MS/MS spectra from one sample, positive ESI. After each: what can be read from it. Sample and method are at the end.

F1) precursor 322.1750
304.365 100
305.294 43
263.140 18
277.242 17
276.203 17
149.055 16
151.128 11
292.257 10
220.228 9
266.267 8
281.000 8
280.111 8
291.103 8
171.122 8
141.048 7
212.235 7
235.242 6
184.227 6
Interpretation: Ion formula probably C16H24N3O4+. This scan alone may not settle the call. Much of the strong signal is not assigned to this ion. Retention time: 8.7 min.

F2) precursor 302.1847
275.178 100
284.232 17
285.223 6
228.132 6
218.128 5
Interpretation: Ion formula probably C17H24N3O2+. This scan alone may not settle the call. Retention time: 8.5 min.

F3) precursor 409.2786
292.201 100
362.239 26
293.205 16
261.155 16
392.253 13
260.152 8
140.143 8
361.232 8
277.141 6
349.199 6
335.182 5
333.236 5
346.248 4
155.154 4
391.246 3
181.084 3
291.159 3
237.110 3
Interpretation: Formula candidates: C21H37N4O4+, score 0.57. If C21H37N4O4+: fragments: 392.253 C21H34N3O4+, 346.248 C20H32N3O2+, 292.201 C16H26N3O2+, 261.155 C10H21N4O4+, 140.143 C9H18N+. Neutral losses: NH3 to 392.253. Retention time: 6.5 min.

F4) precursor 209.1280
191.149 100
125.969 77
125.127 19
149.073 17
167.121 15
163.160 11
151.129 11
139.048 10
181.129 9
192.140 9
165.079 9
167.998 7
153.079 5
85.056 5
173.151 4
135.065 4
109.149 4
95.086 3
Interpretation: Ion formula probably C11H17N2O2+. Much of the strong signal is not assigned to this ion. Retention time: 7.9 min.

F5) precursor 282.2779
282.279 100 precursor
247.242 36 C18H31+ (loss of H2O + NH3)
265.253 31 C18H33O+ (loss of NH3)
97.101 12 C7H13+
135.117 11 C10H15+
114.091 11 C6H12NO+
149.133 10 C11H17+
111.117 9 C8H15+
128.107 8 C7H14NO+
95.085 8 C7H11+
109.101 7 C8H13+
121.101 7 C9H13+
163.148 7
142.123 6 C8H16NO+
100.075 5 C5H10NO+
111.080 5 C7H11O+
156.138 5 C9H18NO+
125.096 5 C8H13O+
Interpretation: A weak lead: FA 18:1 amide, C18H35NO, [M+H]+. (p = 0.61). Retention time: 8.4 min.

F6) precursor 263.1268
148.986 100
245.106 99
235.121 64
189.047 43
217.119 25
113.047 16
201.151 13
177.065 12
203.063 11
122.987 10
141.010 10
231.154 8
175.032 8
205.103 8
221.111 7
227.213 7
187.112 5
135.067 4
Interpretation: The ion is C15H19O4+. This scan alone may not settle the call. Much of the strong signal is not assigned to this ion. Retention time: 6.7 min.

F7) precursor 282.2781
282.279 100 precursor
247.242 35 C18H31+ (loss of H2O + NH3)
265.253 32 C18H33O+ (loss of NH3)
97.101 12 C7H13+
135.117 11 C10H15+
149.133 11 C11H17+
114.091 10 C6H12NO+
111.117 9 C8H15+
128.107 8 C7H14NO+
163.148 8
95.085 8 C7H11+
109.101 7 C8H13+
121.101 7 C9H13+
100.076 6 C5H10NO+
142.123 6 C8H16NO+
156.138 5 C9H18NO+
111.080 5 C7H11O+
177.164 5
Interpretation: A weak lead: FA 18:1 amide, C18H35NO, [M+H]+. (p = 0.61). Retention time: 7.3 min.

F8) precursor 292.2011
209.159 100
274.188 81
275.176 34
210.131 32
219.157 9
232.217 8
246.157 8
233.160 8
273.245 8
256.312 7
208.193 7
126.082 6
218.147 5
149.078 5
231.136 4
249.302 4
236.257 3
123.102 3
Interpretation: Ion formula probably C16H26N3O2+. Retention time: 7.1 min.

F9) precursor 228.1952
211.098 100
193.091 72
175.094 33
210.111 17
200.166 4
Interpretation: Ion formula probably C13H26NO2+. This scan alone may not settle the call. Much of the strong signal is not assigned to this ion. Retention time: 6.5 min.

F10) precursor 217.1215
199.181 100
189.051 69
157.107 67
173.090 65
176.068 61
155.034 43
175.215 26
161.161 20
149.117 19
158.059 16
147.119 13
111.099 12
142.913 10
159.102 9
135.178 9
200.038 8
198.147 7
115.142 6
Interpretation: Ion formula probably C14H17O2+. This scan alone may not settle the call. Much of the strong signal is not assigned to this ion. Retention time: 7.4 min.

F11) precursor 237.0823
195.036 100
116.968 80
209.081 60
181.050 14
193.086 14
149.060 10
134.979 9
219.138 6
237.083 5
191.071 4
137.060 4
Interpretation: Probably not a sample metabolite as such: calcium adduct ion, CaC8H21O3S+. (p = 0.72). Retention time: 7.9 min.

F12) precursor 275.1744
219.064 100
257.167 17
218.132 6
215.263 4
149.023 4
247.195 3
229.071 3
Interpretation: Ion formula probably C16H23N2O2+. This scan alone may not settle the call. Much of the strong signal is not assigned to this ion. Retention time: 8.3 min.

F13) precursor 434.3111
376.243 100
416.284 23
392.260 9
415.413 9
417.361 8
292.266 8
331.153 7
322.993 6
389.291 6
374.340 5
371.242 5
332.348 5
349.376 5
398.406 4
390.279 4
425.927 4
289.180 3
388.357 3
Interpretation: Ion formula probably C23H40N5O3+. This scan alone may not settle the call. Much of the strong signal is not assigned to this ion. Retention time: 7.0 min.

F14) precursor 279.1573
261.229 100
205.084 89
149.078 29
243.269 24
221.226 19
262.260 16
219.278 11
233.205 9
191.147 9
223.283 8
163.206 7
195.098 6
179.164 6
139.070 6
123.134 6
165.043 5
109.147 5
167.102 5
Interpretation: Ion formula probably C16H23O4+. This scan alone may not settle the call. Much of the strong signal is not assigned to this ion. Retention time: 8.2 min.

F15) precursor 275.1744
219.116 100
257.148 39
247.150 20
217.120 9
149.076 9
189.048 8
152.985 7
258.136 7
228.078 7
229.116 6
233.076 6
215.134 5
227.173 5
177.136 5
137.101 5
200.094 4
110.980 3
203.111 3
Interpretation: Ion formula probably C16H23N2O2+. This scan alone may not settle the call. Much of the strong signal is not assigned to this ion. Retention time: 7.3 min.

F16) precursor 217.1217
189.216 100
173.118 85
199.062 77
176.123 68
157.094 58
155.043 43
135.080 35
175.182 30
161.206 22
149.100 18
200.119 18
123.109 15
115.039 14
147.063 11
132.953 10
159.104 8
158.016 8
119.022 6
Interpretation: The ion is C14H17O2+. This scan alone may not settle the call. Much of the strong signal is not assigned to this ion. Retention time: 8.6 min.

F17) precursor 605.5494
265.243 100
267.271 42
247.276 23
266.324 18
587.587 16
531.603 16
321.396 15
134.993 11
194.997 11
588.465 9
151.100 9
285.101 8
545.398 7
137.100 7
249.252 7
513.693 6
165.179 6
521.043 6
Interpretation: The ion is C39H73O4+. This scan alone may not settle the call. Retention time: 9.1 min.

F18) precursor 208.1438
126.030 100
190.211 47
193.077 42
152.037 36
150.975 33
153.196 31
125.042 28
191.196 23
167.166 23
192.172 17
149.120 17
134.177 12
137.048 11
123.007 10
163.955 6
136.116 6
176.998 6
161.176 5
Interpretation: Ion formula probably C11H18N3O+. This scan alone may not settle the call. Much of the strong signal is not assigned to this ion. Retention time: 7.9 min.

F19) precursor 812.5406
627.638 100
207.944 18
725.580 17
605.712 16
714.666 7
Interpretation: Ion formula probably C44H79NO10P+. This scan alone may not settle the call. Much of the strong signal is not assigned to this ion. Retention time: 8.0 min.

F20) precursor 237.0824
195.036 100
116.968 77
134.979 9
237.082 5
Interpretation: Probably not a sample metabolite as such: calcium adduct ion, CaC8H21O3S+. (p = 0.93). Retention time: 9.0 min.

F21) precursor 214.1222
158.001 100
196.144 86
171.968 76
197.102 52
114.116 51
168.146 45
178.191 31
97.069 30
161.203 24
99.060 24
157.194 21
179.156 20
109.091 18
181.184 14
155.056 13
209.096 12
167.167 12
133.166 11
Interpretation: The ion is C14H16NO+. This scan alone may not settle the call. Much of the strong signal is not assigned to this ion. Retention time: 9.0 min.

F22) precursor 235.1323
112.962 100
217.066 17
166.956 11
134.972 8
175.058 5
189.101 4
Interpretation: The ion is C14H19O3+. This scan alone may not settle the call. Much of the strong signal is not assigned to this ion. Retention time: 6.9 min.

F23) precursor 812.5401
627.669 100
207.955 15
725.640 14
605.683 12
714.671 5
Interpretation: Ion formula probably C44H79NO10P+. This scan alone may not settle the call. Much of the strong signal is not assigned to this ion. Retention time: 6.6 min.

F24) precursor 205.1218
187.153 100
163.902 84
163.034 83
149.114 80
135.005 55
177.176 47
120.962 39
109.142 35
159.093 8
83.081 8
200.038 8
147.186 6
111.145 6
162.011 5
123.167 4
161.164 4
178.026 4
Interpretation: The ion is C13H17O2+. This scan alone may not settle the call. Much of the strong signal is not assigned to this ion. Retention time: 8.9 min.

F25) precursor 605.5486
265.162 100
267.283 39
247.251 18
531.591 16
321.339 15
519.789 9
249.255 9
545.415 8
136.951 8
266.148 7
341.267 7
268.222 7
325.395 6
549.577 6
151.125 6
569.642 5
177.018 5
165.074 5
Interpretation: The ion is C39H73O4+. This scan alone may not settle the call. Retention time: 6.9 min.

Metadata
Sample origin: Homo sapiens
Mass spectrometer: LTQ Orbitrap Velos
Preparation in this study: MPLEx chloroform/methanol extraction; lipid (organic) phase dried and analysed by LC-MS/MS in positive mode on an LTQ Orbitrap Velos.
Material: Calu-3 2B4 cells
Treatment: MERS-CoV expressing RFP infection
Method: lipidomics, positive mode
Time: 0 hours
Project: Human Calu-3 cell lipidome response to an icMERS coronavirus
